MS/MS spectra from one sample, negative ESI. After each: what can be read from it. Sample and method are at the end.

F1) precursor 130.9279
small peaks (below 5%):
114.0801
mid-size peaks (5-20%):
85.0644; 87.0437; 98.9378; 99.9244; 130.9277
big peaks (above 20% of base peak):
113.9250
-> Likely inorganic or metal-containing ion. Confidence 0.80. Observed at 2.3 min. Energy setting: 21.5.

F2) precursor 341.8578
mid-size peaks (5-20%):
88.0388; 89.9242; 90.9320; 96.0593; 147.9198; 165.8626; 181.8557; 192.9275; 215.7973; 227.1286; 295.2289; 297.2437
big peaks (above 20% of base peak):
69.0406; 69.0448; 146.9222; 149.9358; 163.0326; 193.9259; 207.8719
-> Likely inorganic or metal-containing ion. Confidence 0.80. Observed at 2.3 min. Energy setting: 21.5.

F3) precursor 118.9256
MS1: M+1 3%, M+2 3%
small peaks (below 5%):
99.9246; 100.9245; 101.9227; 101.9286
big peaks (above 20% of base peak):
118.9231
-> Likely inorganic or metal-containing ion. Confidence 0.80. Observed at 2.3 min. Energy setting: 21.5.

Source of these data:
Organism or sample type: Solanum lycopersicum
Acquired on: Thermo Q Exactive Plus Orbitrap
Sample metadata: material: roots; strain: Moneymaker; method: C30 reversed phase, negative mode; extract: isopropanol/chloroform/methanol lipid extraction; treatment: control (no waterlogging)
Study: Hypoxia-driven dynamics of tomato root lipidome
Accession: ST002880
